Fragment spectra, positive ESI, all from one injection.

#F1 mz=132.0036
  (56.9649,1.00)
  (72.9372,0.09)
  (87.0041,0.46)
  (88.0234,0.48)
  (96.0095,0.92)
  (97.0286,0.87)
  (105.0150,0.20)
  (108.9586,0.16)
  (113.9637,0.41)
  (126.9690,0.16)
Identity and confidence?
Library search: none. Formula: undetermined. Elutes at 2.3 min.

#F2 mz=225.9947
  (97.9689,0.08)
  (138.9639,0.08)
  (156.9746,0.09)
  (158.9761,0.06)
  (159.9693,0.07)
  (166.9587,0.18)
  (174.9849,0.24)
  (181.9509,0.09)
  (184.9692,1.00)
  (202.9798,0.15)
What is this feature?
Reads as inorganic or metal-containing ion. Elutes at 1.9 min.

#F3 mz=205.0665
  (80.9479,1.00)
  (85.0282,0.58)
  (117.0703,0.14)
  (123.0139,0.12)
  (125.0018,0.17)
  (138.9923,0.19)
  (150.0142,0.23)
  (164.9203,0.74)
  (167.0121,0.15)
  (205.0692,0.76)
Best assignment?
The ion is C6H14NaO6+. This scan alone may not settle the call. Much of the strong signal is not assigned to this ion. Elutes at 0.8 min.

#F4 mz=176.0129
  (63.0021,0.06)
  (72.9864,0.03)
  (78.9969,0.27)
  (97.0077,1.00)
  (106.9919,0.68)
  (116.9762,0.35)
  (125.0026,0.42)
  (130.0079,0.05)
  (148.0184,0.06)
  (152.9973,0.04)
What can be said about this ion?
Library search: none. Formula candidates: C4H6N3O3S+ (93% of fragment height). Elutes at 4.5 min.

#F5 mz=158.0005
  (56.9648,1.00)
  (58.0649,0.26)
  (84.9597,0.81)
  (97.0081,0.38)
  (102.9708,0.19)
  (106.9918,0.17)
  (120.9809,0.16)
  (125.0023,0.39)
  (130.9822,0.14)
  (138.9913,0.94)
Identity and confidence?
Likely calcium adduct ion: CaC6H7ONa+. Elutes at 3.8 min.

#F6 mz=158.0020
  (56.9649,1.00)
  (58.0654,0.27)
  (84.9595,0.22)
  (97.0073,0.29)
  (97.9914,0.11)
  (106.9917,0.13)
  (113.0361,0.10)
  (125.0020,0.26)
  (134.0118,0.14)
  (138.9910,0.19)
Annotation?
Likely calcium adduct ion: CaC6H4N3+. Elutes at 4.4 min.

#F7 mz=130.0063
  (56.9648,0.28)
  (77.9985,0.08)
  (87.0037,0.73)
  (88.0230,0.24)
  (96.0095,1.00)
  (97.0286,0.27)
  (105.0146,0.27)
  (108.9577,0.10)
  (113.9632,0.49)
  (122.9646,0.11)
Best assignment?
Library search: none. Formula: undetermined. Elutes at 1.1 min.

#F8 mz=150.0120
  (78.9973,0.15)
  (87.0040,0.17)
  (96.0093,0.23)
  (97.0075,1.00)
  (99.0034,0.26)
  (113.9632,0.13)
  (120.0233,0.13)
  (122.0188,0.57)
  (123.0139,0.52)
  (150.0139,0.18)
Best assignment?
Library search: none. Formula: undetermined. Mass differences fit CO to 122.0188. Elutes at 1.1 min.

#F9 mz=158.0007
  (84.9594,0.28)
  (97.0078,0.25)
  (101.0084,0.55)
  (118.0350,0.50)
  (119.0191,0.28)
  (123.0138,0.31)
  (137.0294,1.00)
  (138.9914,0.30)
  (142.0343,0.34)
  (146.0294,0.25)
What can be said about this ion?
Likely calcium adduct ion: CaC6H7ONa+. This scan alone may not settle the call. Elutes at 0.6 min.

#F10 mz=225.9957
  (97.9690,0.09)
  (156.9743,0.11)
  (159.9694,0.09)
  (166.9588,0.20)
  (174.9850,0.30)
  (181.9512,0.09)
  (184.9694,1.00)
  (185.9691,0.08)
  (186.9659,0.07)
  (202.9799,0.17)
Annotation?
Reads as inorganic or metal-containing ion. Elutes at 2.9 min.

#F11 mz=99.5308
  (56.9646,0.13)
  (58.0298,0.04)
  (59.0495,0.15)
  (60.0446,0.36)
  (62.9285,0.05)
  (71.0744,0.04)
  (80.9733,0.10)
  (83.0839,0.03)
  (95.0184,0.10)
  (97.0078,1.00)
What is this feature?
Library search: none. Formula: undetermined. Elutes at 1.3 min.

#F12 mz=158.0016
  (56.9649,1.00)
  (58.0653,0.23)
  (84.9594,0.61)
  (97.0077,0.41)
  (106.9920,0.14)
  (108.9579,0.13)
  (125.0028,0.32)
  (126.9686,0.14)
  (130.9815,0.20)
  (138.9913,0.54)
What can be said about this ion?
Likely calcium adduct ion: CaC6H4N3+. Elutes at 0.0 min.

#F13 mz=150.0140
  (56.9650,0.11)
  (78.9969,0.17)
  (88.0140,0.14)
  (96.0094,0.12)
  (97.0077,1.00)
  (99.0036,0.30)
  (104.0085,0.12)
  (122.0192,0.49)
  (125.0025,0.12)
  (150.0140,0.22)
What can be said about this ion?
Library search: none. Formula: undetermined. Mass differences fit CO to 122.0192, CH2O2 to 104.0085. Elutes at 2.7 min.

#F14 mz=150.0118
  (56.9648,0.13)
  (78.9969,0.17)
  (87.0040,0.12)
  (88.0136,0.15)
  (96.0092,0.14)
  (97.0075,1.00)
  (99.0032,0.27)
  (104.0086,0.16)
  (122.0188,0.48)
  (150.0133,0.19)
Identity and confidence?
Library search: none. Formula: undetermined. Mass differences fit CO to 122.0188. Elutes at 2.9 min.

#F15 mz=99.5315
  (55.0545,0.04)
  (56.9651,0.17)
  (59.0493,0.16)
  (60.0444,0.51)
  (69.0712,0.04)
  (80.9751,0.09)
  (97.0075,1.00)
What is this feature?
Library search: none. Formula: undetermined. Elutes at 3.4 min.

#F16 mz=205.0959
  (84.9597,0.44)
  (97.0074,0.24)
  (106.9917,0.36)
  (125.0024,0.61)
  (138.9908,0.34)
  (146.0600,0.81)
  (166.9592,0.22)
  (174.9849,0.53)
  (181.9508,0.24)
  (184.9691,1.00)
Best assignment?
The ion is C11H13N2O2+. Much of the strong signal is not assigned to this ion. Elutes at 2.0 min.

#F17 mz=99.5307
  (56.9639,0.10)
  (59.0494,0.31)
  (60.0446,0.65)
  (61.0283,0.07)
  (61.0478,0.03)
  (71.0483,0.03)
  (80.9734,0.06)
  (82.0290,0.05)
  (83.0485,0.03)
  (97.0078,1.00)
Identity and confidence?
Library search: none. Formula: undetermined. Elutes at 0.4 min.

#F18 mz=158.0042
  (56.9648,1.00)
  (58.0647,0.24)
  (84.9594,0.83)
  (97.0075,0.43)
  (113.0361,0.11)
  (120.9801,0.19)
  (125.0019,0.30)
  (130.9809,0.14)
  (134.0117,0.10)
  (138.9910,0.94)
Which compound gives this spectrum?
Likely calcium adduct ion: CaC8H6O+. Elutes at 2.6 min.

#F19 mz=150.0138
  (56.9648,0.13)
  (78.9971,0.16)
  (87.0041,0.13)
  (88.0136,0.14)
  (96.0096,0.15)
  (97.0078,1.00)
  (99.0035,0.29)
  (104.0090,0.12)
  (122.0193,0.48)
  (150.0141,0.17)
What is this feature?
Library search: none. Formula: undetermined. Mass differences fit CO to 122.0193, CH2O2 to 104.0090. Elutes at 1.6 min.

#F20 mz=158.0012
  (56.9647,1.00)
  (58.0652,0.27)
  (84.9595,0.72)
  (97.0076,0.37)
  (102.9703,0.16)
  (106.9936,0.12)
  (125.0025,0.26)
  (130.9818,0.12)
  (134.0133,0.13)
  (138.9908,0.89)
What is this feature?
Likely calcium adduct ion: CaC6H7ONa+. Elutes at 1.5 min.

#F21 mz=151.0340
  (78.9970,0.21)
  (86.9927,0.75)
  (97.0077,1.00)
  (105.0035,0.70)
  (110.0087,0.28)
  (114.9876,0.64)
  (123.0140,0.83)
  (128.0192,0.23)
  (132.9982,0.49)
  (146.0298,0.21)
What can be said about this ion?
Likely magnesium adduct ion: MgC5H7N2O2+. This scan alone may not settle the call. Elutes at 0.6 min.

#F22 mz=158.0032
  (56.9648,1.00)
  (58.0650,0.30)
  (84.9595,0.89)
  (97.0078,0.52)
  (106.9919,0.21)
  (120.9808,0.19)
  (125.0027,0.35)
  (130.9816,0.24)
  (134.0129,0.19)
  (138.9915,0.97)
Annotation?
Likely calcium adduct ion: CaC8H6O+. Elutes at 3.7 min.

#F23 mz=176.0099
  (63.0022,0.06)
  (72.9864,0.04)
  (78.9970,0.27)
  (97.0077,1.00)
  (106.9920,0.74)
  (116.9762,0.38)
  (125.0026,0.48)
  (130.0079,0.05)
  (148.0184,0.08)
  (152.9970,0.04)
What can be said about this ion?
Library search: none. Formula candidates: C5H7NO4P+ (46% of fragment height). Elutes at 4.1 min.

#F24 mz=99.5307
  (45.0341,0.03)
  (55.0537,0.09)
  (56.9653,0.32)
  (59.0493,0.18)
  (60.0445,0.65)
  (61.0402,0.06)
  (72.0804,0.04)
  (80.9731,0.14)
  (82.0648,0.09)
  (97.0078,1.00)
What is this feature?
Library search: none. Formula: undetermined. Elutes at 4.1 min.

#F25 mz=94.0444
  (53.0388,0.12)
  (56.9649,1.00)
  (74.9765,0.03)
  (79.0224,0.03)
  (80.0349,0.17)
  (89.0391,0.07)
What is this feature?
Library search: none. Formula: undetermined. Elutes at 4.3 min.

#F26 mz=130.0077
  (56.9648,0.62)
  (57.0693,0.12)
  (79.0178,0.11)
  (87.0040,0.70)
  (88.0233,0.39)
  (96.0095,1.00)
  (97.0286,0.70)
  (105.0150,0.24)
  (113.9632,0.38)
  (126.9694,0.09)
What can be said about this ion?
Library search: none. Formula: undetermined. Elutes at 2.7 min.

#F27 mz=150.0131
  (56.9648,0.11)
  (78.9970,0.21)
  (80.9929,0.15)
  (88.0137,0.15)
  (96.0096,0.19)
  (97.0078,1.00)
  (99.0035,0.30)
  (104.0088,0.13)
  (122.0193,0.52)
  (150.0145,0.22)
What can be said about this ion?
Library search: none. Formula: undetermined. Mass differences fit CO to 122.0193, CH2O2 to 104.0088. Elutes at 3.7 min.

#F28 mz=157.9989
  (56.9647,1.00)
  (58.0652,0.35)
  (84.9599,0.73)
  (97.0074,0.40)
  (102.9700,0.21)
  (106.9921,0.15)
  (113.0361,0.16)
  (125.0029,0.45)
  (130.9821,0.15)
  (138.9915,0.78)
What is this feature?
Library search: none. Formula: undetermined. Elutes at 2.6 min.

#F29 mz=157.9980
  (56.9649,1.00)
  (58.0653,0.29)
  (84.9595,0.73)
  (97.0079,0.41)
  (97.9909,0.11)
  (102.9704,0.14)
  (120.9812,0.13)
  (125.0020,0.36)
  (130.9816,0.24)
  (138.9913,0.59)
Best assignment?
Likely calcium adduct ion: CaC4H5N3Na+. Elutes at 0.1 min.

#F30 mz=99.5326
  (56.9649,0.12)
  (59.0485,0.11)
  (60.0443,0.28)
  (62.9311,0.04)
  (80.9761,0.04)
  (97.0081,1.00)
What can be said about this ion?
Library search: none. Formula: undetermined. Elutes at 3.9 min.

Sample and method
Species: Taonia atomaria
MS platform: LCMS-qTOF
Preparation in this study: Algal surface extracted for 5 s in methanol; analysed by LC-qTOF mass spectrometry.
Material: algal surface extract
Extract: methanol, 5 s surface dip
Study: Taonia atomaria EMPREINTES project
Repository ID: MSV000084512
